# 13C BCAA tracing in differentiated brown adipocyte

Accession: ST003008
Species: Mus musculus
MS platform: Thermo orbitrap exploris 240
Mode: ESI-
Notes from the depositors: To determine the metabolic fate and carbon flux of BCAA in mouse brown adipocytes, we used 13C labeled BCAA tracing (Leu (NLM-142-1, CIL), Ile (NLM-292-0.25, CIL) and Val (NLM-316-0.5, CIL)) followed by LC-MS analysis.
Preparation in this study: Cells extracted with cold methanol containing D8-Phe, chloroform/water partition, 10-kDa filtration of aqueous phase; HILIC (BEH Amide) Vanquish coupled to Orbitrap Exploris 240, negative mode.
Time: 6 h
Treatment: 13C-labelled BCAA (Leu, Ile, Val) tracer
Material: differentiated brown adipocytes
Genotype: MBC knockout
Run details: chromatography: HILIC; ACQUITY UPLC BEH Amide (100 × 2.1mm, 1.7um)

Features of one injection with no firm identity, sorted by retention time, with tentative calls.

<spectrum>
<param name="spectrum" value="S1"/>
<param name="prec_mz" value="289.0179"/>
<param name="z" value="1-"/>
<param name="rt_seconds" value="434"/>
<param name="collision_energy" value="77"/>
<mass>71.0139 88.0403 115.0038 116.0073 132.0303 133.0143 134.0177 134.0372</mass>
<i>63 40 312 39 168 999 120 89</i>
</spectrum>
Tentative composition C10H9O10-. Confidence 0.56.
Possible structures for C10H10O10 [M-H]- (probability): O=CCC1(O)CC(=O)OC(C(=O)O)CC(=O)OOC1=O: 0.09; 1,4,7,10,13-pentaoxacyclopentadecane-2,5,8,11,14-pentone, O=C1COC(=O)COC(=O)COC(=O)COC(=O)CO1: 0.04; something else: 0.87

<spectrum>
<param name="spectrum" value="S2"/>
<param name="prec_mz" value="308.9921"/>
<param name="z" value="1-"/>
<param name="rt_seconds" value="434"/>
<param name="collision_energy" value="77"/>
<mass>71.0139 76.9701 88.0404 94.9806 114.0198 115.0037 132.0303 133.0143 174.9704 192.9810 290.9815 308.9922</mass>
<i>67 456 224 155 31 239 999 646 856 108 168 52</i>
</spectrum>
Neutral losses: H2O to 290.9815. Tentative composition C9H9O10S-. Confidence 0.51.

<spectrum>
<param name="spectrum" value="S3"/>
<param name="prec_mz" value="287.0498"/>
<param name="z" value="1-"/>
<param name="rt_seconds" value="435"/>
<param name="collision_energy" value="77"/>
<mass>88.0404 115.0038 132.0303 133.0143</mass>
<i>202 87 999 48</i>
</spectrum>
Fragments with one fitting formula: 115.0038 C4H3O4-, 88.0404 C3H6NO2-.

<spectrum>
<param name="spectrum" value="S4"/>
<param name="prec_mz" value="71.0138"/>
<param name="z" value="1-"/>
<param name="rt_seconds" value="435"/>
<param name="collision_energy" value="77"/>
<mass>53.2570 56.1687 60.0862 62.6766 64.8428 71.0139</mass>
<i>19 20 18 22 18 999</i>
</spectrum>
The ion is C3H3O2-. This scan alone may not settle the call.

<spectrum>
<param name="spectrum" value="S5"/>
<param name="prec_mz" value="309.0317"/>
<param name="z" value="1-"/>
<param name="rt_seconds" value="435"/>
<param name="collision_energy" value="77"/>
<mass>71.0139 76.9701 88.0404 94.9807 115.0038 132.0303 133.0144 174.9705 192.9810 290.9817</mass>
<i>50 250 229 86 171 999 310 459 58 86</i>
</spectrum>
Fragments with one fitting formula: 88.0404 C3H6NO2-. The spectrum may be mixed.

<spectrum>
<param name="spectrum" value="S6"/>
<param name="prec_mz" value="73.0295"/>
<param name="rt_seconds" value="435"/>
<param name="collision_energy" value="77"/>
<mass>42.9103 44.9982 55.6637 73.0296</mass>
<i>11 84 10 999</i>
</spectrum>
Neutral losses: C2H4 to 44.9982. The ion is C3H5O2-. Confidence 1.00.
Possible structures (probability): propionate, CCC(=O)O as [M-H]-: 0.10; Hydroxyacetone, CC(=O)CO as [M-H]-: 0.04; Methyl acetate, COC(C)=O as [M-H]-: 0.03; Glycerol, OCC(O)CO as [M-H-H2O]-: 0.03; something else: 0.80

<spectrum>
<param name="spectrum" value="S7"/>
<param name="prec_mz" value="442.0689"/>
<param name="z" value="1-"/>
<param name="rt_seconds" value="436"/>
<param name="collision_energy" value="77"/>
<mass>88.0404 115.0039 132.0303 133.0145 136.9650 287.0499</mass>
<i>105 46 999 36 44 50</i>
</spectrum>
Fragments with one fitting formula: 88.0404 C3H6NO2-. Ranked ion formulas (unconfirmed): C21H17NO8P- 0.16.

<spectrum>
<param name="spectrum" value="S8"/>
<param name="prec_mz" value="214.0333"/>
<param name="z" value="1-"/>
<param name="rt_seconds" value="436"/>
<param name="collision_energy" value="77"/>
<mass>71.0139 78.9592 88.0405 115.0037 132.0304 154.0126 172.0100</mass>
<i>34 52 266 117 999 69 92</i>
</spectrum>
[M-H+HCOONa]- of C5H9NO4, probably glutamic acid, NC(CCC(=O)O)C(=O)O. Likely class: Carboxylic acids and derivatives. This ion alone may not settle the call. Confidence 0.82.

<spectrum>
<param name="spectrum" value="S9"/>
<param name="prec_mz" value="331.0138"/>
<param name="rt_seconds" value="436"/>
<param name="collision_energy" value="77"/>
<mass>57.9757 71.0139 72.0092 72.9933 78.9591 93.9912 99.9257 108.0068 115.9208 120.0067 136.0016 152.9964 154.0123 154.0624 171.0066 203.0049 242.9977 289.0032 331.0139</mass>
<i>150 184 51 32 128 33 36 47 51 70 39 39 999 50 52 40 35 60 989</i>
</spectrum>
Fragments with one fitting formula: 71.0139 C3H3O2-. Ranked ion formulas (unconfirmed): C12H13O7P2- 0.55. Top candidate: [M-H]- of C12H14O7P2.

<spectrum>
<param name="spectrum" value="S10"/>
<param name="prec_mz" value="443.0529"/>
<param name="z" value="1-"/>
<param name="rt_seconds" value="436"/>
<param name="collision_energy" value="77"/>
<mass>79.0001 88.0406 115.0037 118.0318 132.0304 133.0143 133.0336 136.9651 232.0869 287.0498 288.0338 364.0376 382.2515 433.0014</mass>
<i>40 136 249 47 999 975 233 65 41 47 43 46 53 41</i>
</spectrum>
Fragments with one fitting formula: 115.0037 C4H3O4-, 88.0406 C3H6NO2-.

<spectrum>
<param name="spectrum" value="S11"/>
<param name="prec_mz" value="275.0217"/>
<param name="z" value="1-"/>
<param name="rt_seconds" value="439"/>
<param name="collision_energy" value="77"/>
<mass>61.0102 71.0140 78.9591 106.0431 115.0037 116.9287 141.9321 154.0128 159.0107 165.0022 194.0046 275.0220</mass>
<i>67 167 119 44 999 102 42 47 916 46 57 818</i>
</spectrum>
Fragments with one fitting formula: 115.0037 C4H3O4-, 71.0140 C3H3O2-.

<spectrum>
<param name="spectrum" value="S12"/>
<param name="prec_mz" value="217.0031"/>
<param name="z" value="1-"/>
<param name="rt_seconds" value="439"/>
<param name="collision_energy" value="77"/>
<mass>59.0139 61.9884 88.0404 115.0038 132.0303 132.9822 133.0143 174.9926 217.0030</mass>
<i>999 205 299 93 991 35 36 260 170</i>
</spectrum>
Fragments with one fitting formula: 115.0038 C4H3O4-, 59.0139 C2H3O2-. The spectrum may be mixed.

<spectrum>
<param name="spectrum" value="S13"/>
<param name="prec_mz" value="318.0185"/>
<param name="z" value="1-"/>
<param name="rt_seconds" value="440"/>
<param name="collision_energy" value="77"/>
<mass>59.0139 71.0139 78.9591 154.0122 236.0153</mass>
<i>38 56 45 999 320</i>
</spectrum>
Likely salt cluster ion: C8H9NO6F3Na2-. Confidence 0.85.

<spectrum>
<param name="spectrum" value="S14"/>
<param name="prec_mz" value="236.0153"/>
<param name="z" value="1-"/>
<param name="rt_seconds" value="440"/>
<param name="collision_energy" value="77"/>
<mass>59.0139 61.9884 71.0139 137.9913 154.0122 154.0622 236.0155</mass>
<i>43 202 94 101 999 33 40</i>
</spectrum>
Likely salt cluster ion: C6H6NO4F3Na-. Confidence 0.97.

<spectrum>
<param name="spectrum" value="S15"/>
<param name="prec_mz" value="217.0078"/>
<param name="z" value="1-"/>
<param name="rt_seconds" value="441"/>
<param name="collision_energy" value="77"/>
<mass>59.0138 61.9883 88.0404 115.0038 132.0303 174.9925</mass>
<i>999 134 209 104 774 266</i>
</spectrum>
Unassigned. The spectrum may be mixed.

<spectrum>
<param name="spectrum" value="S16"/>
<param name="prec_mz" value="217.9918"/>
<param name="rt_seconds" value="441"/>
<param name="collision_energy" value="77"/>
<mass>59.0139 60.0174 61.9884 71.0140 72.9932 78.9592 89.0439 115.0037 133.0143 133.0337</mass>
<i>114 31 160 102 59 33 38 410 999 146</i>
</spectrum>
No annotation.
